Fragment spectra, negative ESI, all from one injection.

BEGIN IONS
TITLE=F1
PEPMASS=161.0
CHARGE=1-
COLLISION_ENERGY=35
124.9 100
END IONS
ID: Ion formula probably C6H3Cl2O-. This scan alone may not settle the call. RT 39.6 min.

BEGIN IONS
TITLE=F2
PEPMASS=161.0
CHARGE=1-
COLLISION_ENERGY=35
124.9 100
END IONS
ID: Ion formula probably C6H3Cl2O-. Possibly formed in the source. RT 39.5 min.

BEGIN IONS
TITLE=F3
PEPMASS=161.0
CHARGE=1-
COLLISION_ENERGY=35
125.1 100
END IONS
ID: Ion formula probably C6H3Cl2O-. This scan alone may not settle the call. RT 38.5 min.

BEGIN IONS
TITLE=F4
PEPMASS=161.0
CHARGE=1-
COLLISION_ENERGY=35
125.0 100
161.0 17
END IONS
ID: Ion formula probably C6H3Cl2O-. This scan alone may not settle the call. RT 38.9 min.

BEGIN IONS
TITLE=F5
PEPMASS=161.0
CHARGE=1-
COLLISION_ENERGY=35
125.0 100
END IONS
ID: Ion formula probably C6H3Cl2O-. Possibly formed in the source. RT 39.2 min.

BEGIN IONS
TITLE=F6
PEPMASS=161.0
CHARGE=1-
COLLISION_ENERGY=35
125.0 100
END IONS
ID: Ion formula probably C6H3Cl2O-. Possibly formed in the source. RT 39.2 min.

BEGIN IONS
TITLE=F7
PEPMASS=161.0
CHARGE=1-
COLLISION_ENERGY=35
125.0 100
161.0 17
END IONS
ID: Ion formula probably C6H3Cl2O-. Possibly formed in the source. RT 39.1 min.

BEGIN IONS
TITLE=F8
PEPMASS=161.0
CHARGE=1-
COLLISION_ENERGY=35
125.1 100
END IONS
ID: Ion formula probably C6H3Cl2O-. This scan alone may not settle the call. RT 39.6 min.

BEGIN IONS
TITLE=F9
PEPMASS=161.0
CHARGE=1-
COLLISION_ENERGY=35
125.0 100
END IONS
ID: Ion formula probably C6H3Cl2O-. This scan alone may not settle the call. RT 39.7 min.

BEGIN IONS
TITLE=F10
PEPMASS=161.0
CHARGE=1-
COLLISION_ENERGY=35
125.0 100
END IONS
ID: Ion formula probably C6H3Cl2O-. This scan alone may not settle the call. RT 38.9 min.

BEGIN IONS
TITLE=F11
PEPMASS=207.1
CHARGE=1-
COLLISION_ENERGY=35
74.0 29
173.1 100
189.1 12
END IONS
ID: Ion formula probably C10H11N2OS-. Possibly formed in the source. RT 38.5 min.

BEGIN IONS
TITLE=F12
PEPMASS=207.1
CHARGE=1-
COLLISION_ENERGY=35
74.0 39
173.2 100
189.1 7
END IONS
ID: Ion formula probably C10H11N2OS-. Possibly formed in the source. RT 39.5 min.

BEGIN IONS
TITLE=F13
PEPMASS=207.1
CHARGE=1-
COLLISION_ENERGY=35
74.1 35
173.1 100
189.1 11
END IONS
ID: Ion formula probably C10H11N2OS-. Possibly formed in the source. RT 39.4 min.

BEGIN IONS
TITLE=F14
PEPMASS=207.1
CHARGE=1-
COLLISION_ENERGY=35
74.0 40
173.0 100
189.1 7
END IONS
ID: Ion formula probably C10H11N2OS-. Possibly formed in the source. RT 38.7 min.

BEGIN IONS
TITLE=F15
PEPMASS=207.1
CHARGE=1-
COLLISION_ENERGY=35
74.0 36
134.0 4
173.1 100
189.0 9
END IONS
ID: Ion formula probably C10H11N2OS-. Possibly formed in the source. RT 38.8 min.

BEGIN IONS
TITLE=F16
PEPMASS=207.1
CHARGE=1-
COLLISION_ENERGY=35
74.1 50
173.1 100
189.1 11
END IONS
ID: Ion formula probably C10H11N2OS-. Possibly formed in the source. RT 38.5 min.

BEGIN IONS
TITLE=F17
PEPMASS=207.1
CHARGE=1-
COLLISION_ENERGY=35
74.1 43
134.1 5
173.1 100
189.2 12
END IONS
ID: Ion formula probably C10H11N2OS-. Possibly formed in the source. RT 38.7 min.

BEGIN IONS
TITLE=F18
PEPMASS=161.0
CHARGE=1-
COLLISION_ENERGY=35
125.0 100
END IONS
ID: Likely inorganic or metal-containing ion. RT 38.9 min.

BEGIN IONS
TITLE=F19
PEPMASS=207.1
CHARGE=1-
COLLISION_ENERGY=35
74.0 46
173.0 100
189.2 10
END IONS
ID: Ion formula probably C10H11N2OS-. Possibly formed in the source. RT 38.5 min.

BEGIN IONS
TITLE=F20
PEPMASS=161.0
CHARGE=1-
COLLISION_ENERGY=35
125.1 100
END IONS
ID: Ion formula probably C6H3Cl2O-. This scan alone may not settle the call. RT 38.7 min.

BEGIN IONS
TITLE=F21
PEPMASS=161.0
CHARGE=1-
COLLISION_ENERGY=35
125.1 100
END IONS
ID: Ion formula C6H3Cl2O-; adduct and structure open. Possibly formed in the source. RT 39.4 min.

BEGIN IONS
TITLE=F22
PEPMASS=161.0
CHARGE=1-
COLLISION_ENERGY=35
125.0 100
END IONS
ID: Ion formula C6H3Cl2O-; adduct and structure open. Possibly formed in the source. RT 39.0 min.

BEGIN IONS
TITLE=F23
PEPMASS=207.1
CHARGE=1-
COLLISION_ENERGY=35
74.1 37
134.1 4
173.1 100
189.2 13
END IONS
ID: Ion formula probably C10H11N2OS-. Possibly formed in the source. RT 39.7 min.

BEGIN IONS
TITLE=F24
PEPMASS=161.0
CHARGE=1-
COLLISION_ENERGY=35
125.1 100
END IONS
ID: Ion formula probably C6H3Cl2O-. This scan alone may not settle the call. RT 39.6 min.

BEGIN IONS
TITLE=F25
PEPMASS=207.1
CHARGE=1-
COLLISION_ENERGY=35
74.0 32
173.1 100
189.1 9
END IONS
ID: Ion formula probably C10H11N2OS-. Possibly formed in the source. RT 39.5 min.

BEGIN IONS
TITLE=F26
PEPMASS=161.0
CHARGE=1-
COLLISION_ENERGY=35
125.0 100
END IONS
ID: Ion formula probably C6H3Cl2O-. Possibly formed in the source. RT 39.3 min.

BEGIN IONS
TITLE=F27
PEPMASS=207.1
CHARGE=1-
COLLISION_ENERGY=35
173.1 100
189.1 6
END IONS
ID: Ion formula probably C10H11N2OS-. Possibly formed in the source. RT 38.5 min.

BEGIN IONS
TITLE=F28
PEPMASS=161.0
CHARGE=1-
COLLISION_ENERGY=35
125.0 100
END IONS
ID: Ion formula probably C6H3Cl2O-. This scan alone may not settle the call. RT 38.7 min.

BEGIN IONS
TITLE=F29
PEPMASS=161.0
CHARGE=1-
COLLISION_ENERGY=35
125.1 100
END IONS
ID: Ion formula probably C6H3Cl2O-. This scan alone may not settle the call. RT 39.5 min.

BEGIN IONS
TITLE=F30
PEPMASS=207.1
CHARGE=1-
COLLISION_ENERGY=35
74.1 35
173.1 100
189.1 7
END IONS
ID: Ion formula probably C10H11N2OS-. Possibly formed in the source. RT 38.7 min.

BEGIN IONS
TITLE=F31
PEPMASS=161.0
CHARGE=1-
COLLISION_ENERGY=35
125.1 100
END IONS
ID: Ion formula probably C6H3Cl2O-. Possibly formed in the source. RT 39.1 min.

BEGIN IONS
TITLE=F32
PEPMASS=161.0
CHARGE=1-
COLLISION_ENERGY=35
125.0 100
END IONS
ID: Ion formula probably C6H3Cl2O-. This scan alone may not settle the call. RT 38.9 min.

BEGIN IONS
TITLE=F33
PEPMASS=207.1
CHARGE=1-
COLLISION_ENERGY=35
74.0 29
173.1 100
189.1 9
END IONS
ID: Ion formula probably C10H11N2OS-. Possibly formed in the source. RT 39.5 min.

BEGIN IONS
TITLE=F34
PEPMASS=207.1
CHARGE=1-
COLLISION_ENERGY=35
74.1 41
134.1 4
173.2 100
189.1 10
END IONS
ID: Ion formula probably C10H11N2OS-. Possibly formed in the source. RT 39.4 min.

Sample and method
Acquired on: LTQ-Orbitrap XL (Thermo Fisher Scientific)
Sample: a blank or control run
Dataset: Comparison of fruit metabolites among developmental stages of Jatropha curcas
